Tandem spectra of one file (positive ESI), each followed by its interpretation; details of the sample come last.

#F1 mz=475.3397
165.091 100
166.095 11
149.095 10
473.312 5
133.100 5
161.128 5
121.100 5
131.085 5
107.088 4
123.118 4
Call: Best ion formula, uncertain: C29H47O5+. (p = 0.61). Eluted at 8.1 min.
Fragment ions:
m/z 165.091 C10H13O2+
m/z 149.095 C10H13O+
m/z 133.100 C10H13+
m/z 131.085 C10H11+
m/z 123.118 C9H15+
m/z 121.100 C9H13+

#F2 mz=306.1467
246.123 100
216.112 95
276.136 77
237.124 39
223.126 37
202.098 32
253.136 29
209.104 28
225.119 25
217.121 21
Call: Losses from the precursor: CH2O to 276.136. Eluted at 8.6 min.

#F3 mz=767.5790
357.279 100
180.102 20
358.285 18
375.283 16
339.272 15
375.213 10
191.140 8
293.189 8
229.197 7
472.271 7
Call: C48H79O7+; most likely C48H78O7 as [M+H]+. No structure assigned. Likely class: Steroids and steroid derivatives. (p = 0.82). Eluted at 7.8 min.
Fragment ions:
m/z 375.213 C22H31O5+
m/z 357.279 C24H37O2+
m/z 293.189 C21H25O+
Candidates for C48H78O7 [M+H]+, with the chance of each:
CC(CCC(=O)OC1CCC2(C)C(C1)CC(O)C1C2CCC2(C)C(C(C)CCC(=O)O)CCC12)C1CCC2C3C(O)CC4CC(O)CCC4(C)C3CCC12C 14%
CC(CCC(=O)OC1CCC2(C)C(CCC3C2CC(O)C2(C)C(C(C)CCC(=O)O)CCC32)C1)C1CCC2C3CCC4CC(O)CCC4(C)C3CC(O)C12C 9%
CC(CCC(=O)OC1CCC2(C)C(CCC3C2CC(O)C2(C)C(C(C)CCC(=O)O)CCC32)C1)C1CCC2C3C(O)CC4CC(O)CCC4(C)C3CCC12C 4%
none of these 73%

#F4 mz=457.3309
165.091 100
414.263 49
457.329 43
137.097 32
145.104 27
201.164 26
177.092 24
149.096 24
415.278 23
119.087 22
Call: The ion is C29H45O4+. Some main peaks are unassigned, so the spectrum may be mixed. Eluted at 8.1 min.

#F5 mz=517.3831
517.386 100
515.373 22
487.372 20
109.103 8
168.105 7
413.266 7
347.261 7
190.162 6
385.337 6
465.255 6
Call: Losses from the precursor: CH2O to 487.372, C5H8O4 to 385.337. Eluted at 8.2 min.

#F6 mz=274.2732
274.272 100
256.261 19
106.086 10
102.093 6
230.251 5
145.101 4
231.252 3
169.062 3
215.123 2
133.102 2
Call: C16H36NO2+; most likely C16H35NO2 as [M+H]+. No structure assigned. Eluted at 7.0 min.

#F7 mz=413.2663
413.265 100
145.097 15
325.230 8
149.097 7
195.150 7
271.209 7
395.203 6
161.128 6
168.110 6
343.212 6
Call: The ion is C24H38NaO4+. This ion alone may not settle the call. Eluted at 7.4 min.

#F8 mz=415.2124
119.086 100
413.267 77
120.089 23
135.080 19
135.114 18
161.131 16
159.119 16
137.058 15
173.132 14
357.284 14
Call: Best ion formula, uncertain: C24H31O6+. Eluted at 8.1 min.

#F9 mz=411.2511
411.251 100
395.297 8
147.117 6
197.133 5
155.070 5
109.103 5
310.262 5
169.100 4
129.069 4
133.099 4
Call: The ion is C24H36NaO4+. Likely class: Steroids and steroid derivatives. This ion alone may not settle the call. (p = 0.98). Eluted at 8.0 min.
Fragment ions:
m/z 411.251 C24H36NaO4+ precursor
m/z 197.133 C15H17+
m/z 169.100 C13H13+
m/z 155.070 C8H11O3+
m/z 147.117 C11H15+
m/z 129.069 C10H9+

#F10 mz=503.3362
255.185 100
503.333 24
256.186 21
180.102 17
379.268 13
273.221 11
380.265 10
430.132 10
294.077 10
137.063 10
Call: No annotation. Eluted at 6.9 min.

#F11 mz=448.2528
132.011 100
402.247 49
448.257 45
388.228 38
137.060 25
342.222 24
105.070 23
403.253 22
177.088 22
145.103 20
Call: Losses from the precursor: CH2O2 to 402.247. By mass alone: 105.070 C8H9+. Eluted at 8.3 min.

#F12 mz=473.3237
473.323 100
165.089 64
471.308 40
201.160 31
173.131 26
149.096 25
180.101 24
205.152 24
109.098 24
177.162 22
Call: Unassigned. Eluted at 8.3 min.

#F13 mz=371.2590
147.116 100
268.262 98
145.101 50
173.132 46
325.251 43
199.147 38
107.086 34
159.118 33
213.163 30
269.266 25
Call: [M+H-H2O]+ of C24H36O4; a weak lead is 3,12-Diketocholanic acid, CC(CCC(=O)O)C1CCC2C3CCC4CC(=O)CCC4(C)C3CC(=O)C12C or something close to it. Likely class: Steroids and steroid derivatives. (p = 0.51). Eluted at 8.0 min.
Fragment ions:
m/z 325.251 C23H33O+ (loss of CH2O2)
m/z 213.163 C16H21+
m/z 199.147 C15H19+
m/z 173.132 C13H17+
m/z 159.118 C12H15+
m/z 147.116 C11H15+
m/z 145.101 C11H13+
m/z 107.086 C8H11+
Candidates, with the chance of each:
3,12-Diketocholanic acid, CC(CCC(=O)O)C1CCC2C3CCC4CC(=O)CCC4(C)C3CC(=O)C12C as [M+H-H2O]+ 40%
3,6-Diketocholanic acid, CC(CCC(=O)O)C1CCC2C3CC(=O)C4CC(=O)CCC4(C)C3CCC12C as [M+H-H2O]+ 5%
3,7-Diketocholanic acid, CC(CCC(=O)O)C1CCC2C3C(=O)CC4CC(=O)CCC4(C)C3CCC12C as [M+H-H2O]+ 5%
3beta-Hydroxychola-5,16,22-trien-24-oic Acid, CC(C=CC(=O)O)C1=CCC2C3CC=C4CC(O)CCC4(C)C3CCC12C as [M+H]+ 4%
none of these 46%

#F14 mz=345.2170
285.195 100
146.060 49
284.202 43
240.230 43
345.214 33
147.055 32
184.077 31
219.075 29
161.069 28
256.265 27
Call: Candidate ion formulas, none certain: C20H29N2O3+ 0.33. Losses from the precursor: C2H4O2 to 285.195. Eluted at 7.2 min.

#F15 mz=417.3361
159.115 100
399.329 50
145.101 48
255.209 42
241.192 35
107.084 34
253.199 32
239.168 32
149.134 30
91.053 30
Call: The ion is C27H45O3+. Some main peaks are unassigned, so the spectrum may be mixed. Eluted at 7.3 min.

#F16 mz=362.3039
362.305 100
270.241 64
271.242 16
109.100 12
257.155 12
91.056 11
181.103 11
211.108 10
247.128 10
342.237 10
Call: Best ion formula, uncertain: C23H40NO2+. Eluted at 7.2 min.

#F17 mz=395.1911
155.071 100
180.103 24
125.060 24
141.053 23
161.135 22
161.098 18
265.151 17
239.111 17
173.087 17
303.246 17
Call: By mass alone: 125.060 C7H9O2+. Eluted at 8.3 min.

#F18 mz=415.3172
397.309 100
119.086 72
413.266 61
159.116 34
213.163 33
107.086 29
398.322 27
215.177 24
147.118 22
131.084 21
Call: Best ion formula, uncertain: C27H43O3+. A better scan would help confirm this. (p = 0.61). Eluted at 8.6 min.
Fragment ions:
m/z 397.309 C27H41O2+ (loss of H2O)
m/z 213.163 C16H21+
m/z 159.116 C12H15+
m/z 131.084 C10H11+
m/z 119.086 C9H11+
m/z 107.086 C8H11+
Candidates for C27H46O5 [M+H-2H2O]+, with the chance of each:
trihydroxycholestanoic acid, CC(CCCC(C)C1CCC2C3C(O)CC4CC(O)CCC4(C)C3CC(O)C12C)C(=O)O 12%
none of these 88%

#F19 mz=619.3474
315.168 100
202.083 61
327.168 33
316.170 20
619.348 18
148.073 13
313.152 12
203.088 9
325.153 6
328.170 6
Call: Likely Stercobilinogen, CCC1C(=O)NC(Cc2[nH]c(Cc3[nH]c(CC4NC(=O)C(C)C4CC)c(C)c3CCC(=O)O)c(CCC(=O)O)c2C)C1C (C33H48N4O6, [M+Na]+). (p = 0.76). Eluted at 7.4 min.
Fragment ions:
m/z 619.348 C33H48N4NaO6+ precursor
m/z 202.083 C10H13NNaO2+
m/z 148.073 C7H11NNaO+
Candidates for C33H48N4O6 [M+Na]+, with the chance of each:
Stercobilinogen, CCC1C(=O)NC(Cc2[nH]c(Cc3[nH]c(CC4NC(=O)C(C)C4CC)c(C)c3CCC(=O)O)c(CCC(=O)O)c2C)C1C 76%
none of these 24%

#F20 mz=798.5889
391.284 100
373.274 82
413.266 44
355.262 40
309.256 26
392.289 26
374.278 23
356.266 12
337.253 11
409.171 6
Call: Best ion formula, uncertain: C48H80NO8+. This ion alone may not settle the call. (p = 0.68). Eluted at 7.9 min.
Fragment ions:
m/z 413.266 C26H37O4+
m/z 391.284 C24H39O4+
m/z 373.274 C24H37O3+
m/z 355.262 C24H35O2+
m/z 337.253 C24H33O+
m/z 309.256 C23H33+

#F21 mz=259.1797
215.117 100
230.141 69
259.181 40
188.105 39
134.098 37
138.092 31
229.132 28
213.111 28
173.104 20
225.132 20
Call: Candidate ion formulas, none certain: C16H23N2O+ 0.67. Top candidate: [M+H]+ of C16H22N2O. If C16H23N2O+: peaks explained: 229.132 C14H17N2O+, 215.117 C13H15N2O+, 188.105 C12H14NO+. Eluted at 8.6 min.

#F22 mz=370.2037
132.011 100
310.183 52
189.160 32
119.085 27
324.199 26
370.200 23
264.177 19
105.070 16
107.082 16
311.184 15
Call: Best ion formula, uncertain: C19H32NO4S+. (p = 0.62). Eluted at 7.2 min.
Fragment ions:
m/z 370.200 C19H32NO4S+ precursor
m/z 324.199 C18H30NO2S+ (loss of CH2O2)
m/z 310.183 C17H28NO2S+ (loss of C2H4O2)
m/z 264.177 C16H26NS+
m/z 132.011 C4H6NO2S+
m/z 119.085 C9H11+
m/z 105.070 C8H9+

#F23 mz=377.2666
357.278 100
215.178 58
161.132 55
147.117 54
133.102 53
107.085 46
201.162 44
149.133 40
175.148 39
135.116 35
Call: Best ion formula, uncertain: C23H37O4+. (p = 0.79). Eluted at 8.5 min.
Fragment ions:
m/z 215.178 C16H23+
m/z 201.162 C15H21+
m/z 175.148 C13H19+
m/z 161.132 C12H17+
m/z 149.133 C11H17+
m/z 147.117 C11H15+
m/z 135.116 C10H15+
m/z 133.102 C10H13+
m/z 107.085 C8H11+

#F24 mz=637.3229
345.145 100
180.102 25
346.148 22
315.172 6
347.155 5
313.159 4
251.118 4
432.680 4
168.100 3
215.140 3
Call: Best ion formula, uncertain: C34H45N4O8+. (p = 0.64). Eluted at 7.3 min.
Fragment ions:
m/z 180.102 C10H14NO2+

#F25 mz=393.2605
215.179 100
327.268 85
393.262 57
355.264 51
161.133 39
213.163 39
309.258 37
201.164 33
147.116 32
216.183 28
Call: Best ion formula, uncertain: C21H38NaO5+. (p = 0.50). Eluted at 7.4 min.
Fragment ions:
m/z 393.262 C21H38NaO5+ precursor
m/z 215.179 C16H23+
m/z 213.163 C16H21+
m/z 201.164 C15H21+
m/z 161.133 C12H17+
m/z 147.116 C11H15+

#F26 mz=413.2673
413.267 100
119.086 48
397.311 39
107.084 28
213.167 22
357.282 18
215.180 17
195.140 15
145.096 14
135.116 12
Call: Best ion formula, uncertain: C24H38NaO4+. (p = 0.68). Eluted at 8.5 min.
Fragment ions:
m/z 413.267 C24H38NaO4+ precursor
m/z 215.180 C16H23+
m/z 135.116 C10H15+
m/z 119.086 C9H11+
m/z 107.084 C8H11+
Candidates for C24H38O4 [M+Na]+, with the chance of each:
Apocholic acid, CC(CCC(=O)O)C1CCC2=C3CCC4CC(O)CCC4(C)C3CC(O)C21C 33%
none of these 67%

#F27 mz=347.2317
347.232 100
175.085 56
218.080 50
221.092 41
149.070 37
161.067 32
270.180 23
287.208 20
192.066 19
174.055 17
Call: C20H31N2O3+; most likely C20H30N2O3 as [M+H]+. No structure assigned. (p = 0.86). Eluted at 7.1 min.
Fragment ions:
m/z 347.232 C20H31N2O3+ precursor
m/z 221.092 C11H13N2O3+
m/z 218.080 C12H12NO3+
m/z 192.066 C10H10NO3+
m/z 175.085 C10H11N2O+
m/z 174.055 C10H8NO2+
m/z 149.070 C8H9N2O+

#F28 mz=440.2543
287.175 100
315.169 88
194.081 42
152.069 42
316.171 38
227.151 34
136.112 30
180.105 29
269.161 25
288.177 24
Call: By mass alone: 136.112 C9H14N+. Eluted at 7.3 min.

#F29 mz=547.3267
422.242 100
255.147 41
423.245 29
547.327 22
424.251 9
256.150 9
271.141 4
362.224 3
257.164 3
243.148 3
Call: C32H43N4O4+; most likely C32H42N4O4 as [M+H]+. No structure assigned. Likely class: Tetrapyrroles and derivatives. (p = 0.80). Eluted at 6.9 min.
Fragment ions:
m/z 547.327 C32H43N4O4+ precursor
m/z 422.242 C25H32N3O3+
m/z 255.147 C16H19N2O+

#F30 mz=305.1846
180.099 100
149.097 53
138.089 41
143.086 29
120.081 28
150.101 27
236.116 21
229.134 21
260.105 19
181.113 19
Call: By mass alone: 120.081 C8H10N+. Possible markers: 120.081 (phenylalanine immonium). Eluted at 6.9 min.

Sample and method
The study covers: Homo sapiens, Rattus norvegicus
Acquired on: maXis
Preparation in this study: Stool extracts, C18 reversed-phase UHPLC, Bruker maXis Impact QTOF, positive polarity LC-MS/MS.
Material: stool
Method: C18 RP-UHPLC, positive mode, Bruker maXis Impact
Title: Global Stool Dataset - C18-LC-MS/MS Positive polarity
Tags: Stool
